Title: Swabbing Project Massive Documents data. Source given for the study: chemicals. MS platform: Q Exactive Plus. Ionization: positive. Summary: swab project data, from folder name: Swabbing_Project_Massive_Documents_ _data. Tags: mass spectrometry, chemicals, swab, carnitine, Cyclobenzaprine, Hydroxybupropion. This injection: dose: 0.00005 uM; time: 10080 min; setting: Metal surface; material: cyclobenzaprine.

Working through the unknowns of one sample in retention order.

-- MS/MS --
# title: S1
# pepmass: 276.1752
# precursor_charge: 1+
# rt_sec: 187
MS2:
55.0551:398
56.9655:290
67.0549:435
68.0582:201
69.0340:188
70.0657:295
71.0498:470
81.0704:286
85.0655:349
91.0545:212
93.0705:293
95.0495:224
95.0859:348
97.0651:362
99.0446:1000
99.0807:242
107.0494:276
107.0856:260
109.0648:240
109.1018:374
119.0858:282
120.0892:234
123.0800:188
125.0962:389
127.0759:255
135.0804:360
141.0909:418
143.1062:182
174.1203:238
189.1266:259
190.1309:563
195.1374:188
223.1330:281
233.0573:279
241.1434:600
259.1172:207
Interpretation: Best ion formula, uncertain: C20H22N+. This spectrum alone may not be enough to confirm it. Some main peaks are unassigned, so the spectrum may be mixed.

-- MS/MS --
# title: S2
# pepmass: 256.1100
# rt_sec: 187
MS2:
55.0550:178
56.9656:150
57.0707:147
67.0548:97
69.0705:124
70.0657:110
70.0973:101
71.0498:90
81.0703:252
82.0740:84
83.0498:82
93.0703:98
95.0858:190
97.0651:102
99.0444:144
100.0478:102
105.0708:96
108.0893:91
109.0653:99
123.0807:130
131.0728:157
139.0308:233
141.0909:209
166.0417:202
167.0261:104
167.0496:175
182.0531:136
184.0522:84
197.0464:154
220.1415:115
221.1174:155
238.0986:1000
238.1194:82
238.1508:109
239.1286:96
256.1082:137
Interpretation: [M+H]+ of C13H18ClNO2; a weak lead is Radafaxine, CC1NC(C)(C)COC1(O)c1cccc(Cl)c1 or something close to it.
Ranked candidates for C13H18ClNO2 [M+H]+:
Radafaxine, CC1NC(C)(C)COC1(O)c1cccc(Cl)c1 0.24
hydroxybupropion, CC(NC(C)(C)CO)C(=O)c1cccc(Cl)c1 0.06
none of these 0.70
Peak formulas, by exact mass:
55.0550: C4H7+
57.0707: C4H9+
67.0548: C5H7+
69.0705: C5H9+
70.0657: C4H8N+
71.0498: C4H7O+
81.0703: C6H9+
83.0498: C5H7O+
93.0703: C7H9+
95.0858: C7H11+
97.0651: C6H9O+
99.0444: C5H7O2+
105.0708: C8H9+
109.0653: C7H9O+
123.0807: C8H11O+
131.0728: C9H9N+•
139.0308: C8H8Cl+
141.0909: C8H13O2+
166.0417: C9H9ClN+ (loss of C4H10O2)
167.0261: C9H8ClO+ (loss of C4H11NO)
167.0496: C9H10ClN+•
184.0522: C9H11ClNO+ (loss of C4H8O)
238.0986: C13H17ClNO+ (loss of H2O)
256.1082: C13H19ClNO2+ (precursor)

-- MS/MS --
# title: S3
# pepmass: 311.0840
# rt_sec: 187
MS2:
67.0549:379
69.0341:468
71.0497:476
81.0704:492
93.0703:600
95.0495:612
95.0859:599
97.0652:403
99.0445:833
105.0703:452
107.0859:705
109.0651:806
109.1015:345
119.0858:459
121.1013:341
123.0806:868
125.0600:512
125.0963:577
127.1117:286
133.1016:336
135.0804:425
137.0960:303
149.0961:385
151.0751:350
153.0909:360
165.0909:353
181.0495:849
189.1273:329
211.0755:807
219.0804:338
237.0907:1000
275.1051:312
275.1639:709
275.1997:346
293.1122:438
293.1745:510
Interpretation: Low-mass fragments fit 119.0858 C9H11+, 109.1015 C8H13+, 107.0859 C8H11+, 105.0703 C8H9+, 95.0859 C7H11+, 93.0703 C7H9+, 81.0704 C6H9+, 71.0497 C4H7O+, 69.0341 C4H5O+, 67.0549 C5H7+.

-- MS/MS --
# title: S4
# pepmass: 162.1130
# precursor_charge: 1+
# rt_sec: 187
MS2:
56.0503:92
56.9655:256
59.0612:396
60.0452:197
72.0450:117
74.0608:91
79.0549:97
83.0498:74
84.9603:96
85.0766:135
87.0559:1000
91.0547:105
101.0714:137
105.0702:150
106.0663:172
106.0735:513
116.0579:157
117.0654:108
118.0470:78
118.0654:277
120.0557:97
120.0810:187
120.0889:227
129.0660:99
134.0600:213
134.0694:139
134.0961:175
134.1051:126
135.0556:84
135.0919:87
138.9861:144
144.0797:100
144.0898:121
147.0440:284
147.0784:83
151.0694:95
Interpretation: Best ion formula, uncertain: C7H16NO3+.

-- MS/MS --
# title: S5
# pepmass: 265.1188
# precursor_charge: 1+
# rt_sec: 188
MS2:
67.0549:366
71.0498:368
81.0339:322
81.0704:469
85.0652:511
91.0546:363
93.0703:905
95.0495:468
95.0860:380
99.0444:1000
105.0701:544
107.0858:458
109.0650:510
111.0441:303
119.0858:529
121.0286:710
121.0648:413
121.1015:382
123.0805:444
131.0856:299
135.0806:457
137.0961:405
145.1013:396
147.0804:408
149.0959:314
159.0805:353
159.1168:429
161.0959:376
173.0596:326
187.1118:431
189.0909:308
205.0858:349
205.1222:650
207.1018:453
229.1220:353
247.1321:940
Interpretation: [M+H]+ of C13H16N2O4, probably Phenylacetylglutamine, NC(=O)CCC(NC(=O)Cc1ccccc1)C(=O)O. Class: Carboxylic acids and derivatives. This scan alone may not settle the call.
Ranked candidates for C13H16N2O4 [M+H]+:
Phenylacetylglutamine, NC(=O)CCC(NC(=O)Cc1ccccc1)C(=O)O 0.75
(2-phenylacetyl) (2S)-2,5-diamino-5-oxopentanoate, NC(=O)CCC(N)C(=O)OC(=O)Cc1ccccc1 0.03
none of these 0.22
Peak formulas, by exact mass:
67.0549: C5H7+
71.0498: C4H7O+
81.0339: C5H5O+
81.0704: C6H9+
85.0652: C5H9O+
91.0546: C7H7+ benzyl/tropylium
93.0703: C7H9+ (*Cc1ccccc1)
95.0495: C6H7O+
95.0860: C7H11+
99.0444: C5H7O2+
105.0701: C8H9+
107.0858: C8H11+
109.0650: C7H9O+
111.0441: C6H7O2+
119.0858: C9H11+
121.0286: C7H5O2+
121.0648: C8H9O+ (*C(=O)Cc1ccccc1)
121.1015: C9H13+
123.0805: C8H11O+
131.0856: C10H11+
135.0806: C9H11O+
137.0961: C9H13O+
145.1013: C11H13+
147.0804: C10H11O+
149.0959: C10H13O+
159.0805: C11H11O+
159.1168: C12H15+
161.0959: C11H13O+
173.0596: C11H9O2+ (loss of C2H8N2O2)
189.0909: C12H13O2+ (loss of CH4N2O2)
205.0858: C12H13O3+ (loss of CH4N2O)
207.1018: C12H15O3+ (loss of CH2N2O)

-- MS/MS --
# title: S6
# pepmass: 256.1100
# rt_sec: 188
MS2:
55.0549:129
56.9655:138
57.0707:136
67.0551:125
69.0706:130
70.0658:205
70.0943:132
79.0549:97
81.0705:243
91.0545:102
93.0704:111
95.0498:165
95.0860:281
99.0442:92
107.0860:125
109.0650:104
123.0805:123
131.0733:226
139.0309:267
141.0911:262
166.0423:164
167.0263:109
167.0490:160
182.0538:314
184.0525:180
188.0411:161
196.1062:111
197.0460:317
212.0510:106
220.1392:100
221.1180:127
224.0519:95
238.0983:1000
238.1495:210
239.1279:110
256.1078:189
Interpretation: Tentatively hydroxybupropion, CC(NC(C)(C)CO)C(=O)c1cccc(Cl)c1 (C13H18ClNO2, [M+H]+).
Ranked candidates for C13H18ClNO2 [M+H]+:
hydroxybupropion, CC(NC(C)(C)CO)C(=O)c1cccc(Cl)c1 0.57
Radafaxine, CC1NC(C)(C)COC1(O)c1cccc(Cl)c1 0.19
none of these 0.24
Peak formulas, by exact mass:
55.0549: C4H7+
57.0707: C4H9+
67.0551: C5H7+
69.0706: C5H9+
70.0658: C4H8N+
79.0549: C6H7+
81.0705: C6H9+
91.0545: C7H7+
93.0704: C7H9+
95.0498: C6H7O+
95.0860: C7H11+
99.0442: C5H7O2+
107.0860: C8H11+
109.0650: C7H9O+
123.0805: C8H11O+
131.0733: C9H9N+•
139.0309: C8H8Cl+
141.0911: C8H13O2+
166.0423: C9H9ClN+ (loss of C4H10O2)
167.0263: C9H8ClO+ (loss of C4H11NO)
167.0490: C9H10ClN+•
184.0525: C9H11ClNO+ (loss of C4H8O)
238.0983: C13H17ClNO+ (loss of H2O)
256.1078: C13H19ClNO2+ (precursor)

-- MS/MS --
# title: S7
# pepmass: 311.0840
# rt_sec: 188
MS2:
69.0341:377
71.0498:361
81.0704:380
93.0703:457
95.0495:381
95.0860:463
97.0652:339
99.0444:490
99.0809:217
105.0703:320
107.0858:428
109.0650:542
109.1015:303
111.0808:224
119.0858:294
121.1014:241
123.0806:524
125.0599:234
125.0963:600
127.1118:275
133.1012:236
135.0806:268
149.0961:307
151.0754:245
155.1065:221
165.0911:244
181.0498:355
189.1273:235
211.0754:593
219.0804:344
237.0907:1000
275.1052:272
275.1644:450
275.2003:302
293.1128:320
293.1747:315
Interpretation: Low-mass fragments fit 119.0858 C9H11+, 109.1015 C8H13+, 107.0858 C8H11+, 105.0703 C8H9+, 95.0860 C7H11+, 93.0703 C7H9+, 81.0704 C6H9+, 71.0498 C4H7O+, 69.0341 C4H5O+. Formula candidates: C18H16O3P+ 0.41; C19H16ClO2+ 0.38.

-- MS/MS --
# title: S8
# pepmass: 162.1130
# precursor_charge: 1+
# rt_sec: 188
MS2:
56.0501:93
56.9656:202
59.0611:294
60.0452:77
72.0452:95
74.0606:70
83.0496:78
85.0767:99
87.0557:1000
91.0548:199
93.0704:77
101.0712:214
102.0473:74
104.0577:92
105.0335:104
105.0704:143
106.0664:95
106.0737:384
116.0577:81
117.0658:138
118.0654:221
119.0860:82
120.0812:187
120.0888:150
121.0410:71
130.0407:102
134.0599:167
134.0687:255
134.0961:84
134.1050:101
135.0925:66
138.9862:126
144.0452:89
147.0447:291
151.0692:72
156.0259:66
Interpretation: Best ion formula, uncertain: C7H16NO3+. Some main peaks are unassigned, so the spectrum may be mixed.

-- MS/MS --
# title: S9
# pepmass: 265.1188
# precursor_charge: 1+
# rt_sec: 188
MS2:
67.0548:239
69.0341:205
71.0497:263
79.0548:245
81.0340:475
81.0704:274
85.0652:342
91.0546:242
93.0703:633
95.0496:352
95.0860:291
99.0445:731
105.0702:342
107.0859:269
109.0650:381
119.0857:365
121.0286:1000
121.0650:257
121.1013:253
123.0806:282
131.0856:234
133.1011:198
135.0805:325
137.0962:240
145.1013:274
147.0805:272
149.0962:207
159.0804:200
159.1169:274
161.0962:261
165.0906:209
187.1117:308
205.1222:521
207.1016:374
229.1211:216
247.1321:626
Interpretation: [M+H]+ of C13H16N2O4, probably Phenylacetylglutamine, NC(=O)CCC(NC(=O)Cc1ccccc1)C(=O)O. Class: Carboxylic acids and derivatives. This scan alone may not settle the call.
Ranked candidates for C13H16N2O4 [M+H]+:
Phenylacetylglutamine, NC(=O)CCC(NC(=O)Cc1ccccc1)C(=O)O 0.75
(2-phenylacetyl) (2S)-2,5-diamino-5-oxopentanoate, NC(=O)CCC(N)C(=O)OC(=O)Cc1ccccc1 0.03
none of these 0.22
Peak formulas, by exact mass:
67.0548: C5H7+
69.0341: C4H5O+
71.0497: C4H7O+
79.0548: C6H7+ (*c1ccccc1)
81.0340: C5H5O+
81.0704: C6H9+
85.0652: C5H9O+
91.0546: C7H7+ benzyl/tropylium
93.0703: C7H9+ (*Cc1ccccc1)
95.0496: C6H7O+
95.0860: C7H11+
99.0445: C5H7O2+
105.0702: C8H9+
107.0859: C8H11+
109.0650: C7H9O+
119.0857: C9H11+
121.0286: C7H5O2+
121.0650: C8H9O+ (*C(=O)Cc1ccccc1)
121.1013: C9H13+
123.0806: C8H11O+
131.0856: C10H11+
133.1011: C10H13+
135.0805: C9H11O+
137.0962: C9H13O+
145.1013: C11H13+
147.0805: C10H11O+
149.0962: C10H13O+
159.0804: C11H11O+
159.1169: C12H15+
161.0962: C11H13O+
165.0906: C10H13O2+
207.1016: C12H15O3+ (loss of CH2N2O)

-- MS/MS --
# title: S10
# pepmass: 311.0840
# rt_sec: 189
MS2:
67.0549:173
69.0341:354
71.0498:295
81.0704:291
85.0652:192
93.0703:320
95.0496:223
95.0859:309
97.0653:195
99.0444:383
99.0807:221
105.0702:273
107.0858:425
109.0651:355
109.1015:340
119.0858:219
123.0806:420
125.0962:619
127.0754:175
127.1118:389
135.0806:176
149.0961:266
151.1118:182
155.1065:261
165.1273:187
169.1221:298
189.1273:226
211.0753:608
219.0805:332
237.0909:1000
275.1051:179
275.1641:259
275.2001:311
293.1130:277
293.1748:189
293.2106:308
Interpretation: Low-mass fragments fit 119.0858 C9H11+, 109.1015 C8H13+, 107.0858 C8H11+, 105.0702 C8H9+, 95.0859 C7H11+, 93.0703 C7H9+, 81.0704 C6H9+, 71.0498 C4H7O+, 69.0341 C4H5O+, 67.0549 C5H7+. Formula candidates: C18H16O3P+ 0.40; C19H16ClO2+ 0.38.

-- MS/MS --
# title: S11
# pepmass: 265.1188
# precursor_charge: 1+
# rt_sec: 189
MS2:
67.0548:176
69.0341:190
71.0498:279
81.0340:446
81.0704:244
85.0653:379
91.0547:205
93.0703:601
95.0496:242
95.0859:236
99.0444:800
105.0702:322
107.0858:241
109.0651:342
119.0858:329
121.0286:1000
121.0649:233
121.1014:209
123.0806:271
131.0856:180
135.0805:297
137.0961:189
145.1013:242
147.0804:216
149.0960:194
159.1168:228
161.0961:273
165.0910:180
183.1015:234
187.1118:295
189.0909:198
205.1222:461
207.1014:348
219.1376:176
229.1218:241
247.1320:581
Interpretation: Phenylacetylglutamine, NC(=O)CCC(NC(=O)Cc1ccccc1)C(=O)O; C13H16N2O4, [M+H]+. No standard was run. Class: Carboxylic acids and derivatives. This scan alone may not settle the call.
Ranked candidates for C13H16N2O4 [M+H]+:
Phenylacetylglutamine, NC(=O)CCC(NC(=O)Cc1ccccc1)C(=O)O 0.93
none of these 0.07
Peak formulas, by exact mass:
67.0548: C5H7+
69.0341: C4H5O+
71.0498: C4H7O+
81.0340: C5H5O+
81.0704: C6H9+
85.0653: C5H9O+
91.0547: C7H7+ benzyl/tropylium
93.0703: C7H9+ (*Cc1ccccc1)
95.0496: C6H7O+
95.0859: C7H11+
99.0444: C5H7O2+
105.0702: C8H9+
107.0858: C8H11+
109.0651: C7H9O+
119.0858: C9H11+
121.0286: C7H5O2+
121.0649: C8H9O+ (*C(=O)Cc1ccccc1)
121.1014: C9H13+
123.0806: C8H11O+
131.0856: C10H11+
135.0805: C9H11O+
137.0961: C9H13O+
145.1013: C11H13+
147.0804: C10H11O+
149.0960: C10H13O+
159.1168: C12H15+
161.0961: C11H13O+
165.0910: C10H13O2+
183.1015: C10H15O3+ (loss of C3H2N2O)
189.0909: C12H13O2+ (loss of CH4N2O2)
207.1014: C12H15O3+ (loss of CH2N2O)

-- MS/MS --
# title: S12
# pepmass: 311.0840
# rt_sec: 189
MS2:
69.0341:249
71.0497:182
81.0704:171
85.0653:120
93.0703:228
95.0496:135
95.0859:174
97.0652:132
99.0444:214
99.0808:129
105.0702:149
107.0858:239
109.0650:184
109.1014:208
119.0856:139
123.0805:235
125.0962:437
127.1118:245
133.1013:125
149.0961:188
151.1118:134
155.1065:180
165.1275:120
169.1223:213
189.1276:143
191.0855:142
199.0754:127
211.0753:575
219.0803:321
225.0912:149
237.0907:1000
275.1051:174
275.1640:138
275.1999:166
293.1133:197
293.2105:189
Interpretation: Formula candidates: C18H16O3P+ 0.54; C19H16ClO2+ 0.39. Top candidate: [M+H]+ of C18H15O3P. Under C18H16O3P+: peaks explained: 191.0855 C15H11+, 119.0856 C9H11+, 107.0858 C8H11+, 105.0702 C8H9+, 93.0703 C7H9+, 81.0704 C6H9+.

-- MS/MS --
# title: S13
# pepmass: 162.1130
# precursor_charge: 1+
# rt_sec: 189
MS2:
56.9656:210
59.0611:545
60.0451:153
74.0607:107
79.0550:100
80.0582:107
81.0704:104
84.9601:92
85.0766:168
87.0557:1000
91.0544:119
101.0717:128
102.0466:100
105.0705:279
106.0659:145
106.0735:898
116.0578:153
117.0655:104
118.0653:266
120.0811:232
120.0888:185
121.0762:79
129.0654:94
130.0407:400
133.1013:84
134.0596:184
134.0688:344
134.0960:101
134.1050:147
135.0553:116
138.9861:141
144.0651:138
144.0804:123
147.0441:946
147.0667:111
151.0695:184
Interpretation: Best ion formula, uncertain: C7H16NO3+. Some main peaks are unassigned, so the spectrum may be mixed.

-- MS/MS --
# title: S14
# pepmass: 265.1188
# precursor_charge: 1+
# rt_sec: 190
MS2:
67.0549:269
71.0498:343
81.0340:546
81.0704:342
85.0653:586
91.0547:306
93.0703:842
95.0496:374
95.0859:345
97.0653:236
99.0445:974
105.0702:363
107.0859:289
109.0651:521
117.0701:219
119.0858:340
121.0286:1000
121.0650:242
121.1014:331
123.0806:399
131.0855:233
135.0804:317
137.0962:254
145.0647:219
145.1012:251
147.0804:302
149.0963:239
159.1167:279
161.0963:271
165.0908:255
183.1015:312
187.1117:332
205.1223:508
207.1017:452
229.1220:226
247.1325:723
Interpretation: Phenylacetylglutamine, NC(=O)CCC(NC(=O)Cc1ccccc1)C(=O)O; C13H16N2O4, [M+H]+. No standard was run. Class: Carboxylic acids and derivatives. This scan alone may not settle the call.
Ranked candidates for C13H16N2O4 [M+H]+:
Phenylacetylglutamine, NC(=O)CCC(NC(=O)Cc1ccccc1)C(=O)O 0.93
none of these 0.07
Peak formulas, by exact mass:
67.0549: C5H7+
71.0498: C4H7O+
81.0340: C5H5O+
81.0704: C6H9+
85.0653: C5H9O+
91.0547: C7H7+ benzyl/tropylium
93.0703: C7H9+ (*Cc1ccccc1)
95.0496: C6H7O+
95.0859: C7H11+
97.0653: C6H9O+
99.0445: C5H7O2+
105.0702: C8H9+
107.0859: C8H11+
109.0651: C7H9O+
117.0701: C9H9+
119.0858: C9H11+
121.0286: C7H5O2+
121.0650: C8H9O+ (*C(=O)Cc1ccccc1)
121.1014: C9H13+
123.0806: C8H11O+
131.0855: C10H11+
135.0804: C9H11O+
137.0962: C9H13O+
145.0647: C10H9O+
145.1012: C11H13+
147.0804: C10H11O+
149.0963: C10H13O+
159.1167: C12H15+
161.0963: C11H13O+
165.0908: C10H13O2+
183.1015: C10H15O3+ (loss of C3H2N2O)
207.1017: C12H15O3+ (loss of CH2N2O)

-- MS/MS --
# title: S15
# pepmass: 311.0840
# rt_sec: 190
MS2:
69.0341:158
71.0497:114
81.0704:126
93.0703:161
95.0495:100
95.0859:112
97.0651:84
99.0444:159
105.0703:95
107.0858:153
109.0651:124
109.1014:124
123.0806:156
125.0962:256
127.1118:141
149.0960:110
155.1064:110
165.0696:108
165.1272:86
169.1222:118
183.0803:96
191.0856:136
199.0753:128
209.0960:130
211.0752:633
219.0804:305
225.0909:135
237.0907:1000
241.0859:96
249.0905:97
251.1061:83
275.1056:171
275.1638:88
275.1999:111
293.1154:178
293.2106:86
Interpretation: Formula candidates: C18H16O3P+ 0.55; C19H16ClO2+ 0.41. Top candidate: [M+H]+ of C18H15O3P. Under C18H16O3P+: main product ions: 191.0856 C15H11+, 165.0696 C13H9+, 107.0858 C8H11+, 105.0703 C8H9+, 93.0703 C7H9+, 81.0704 C6H9+.
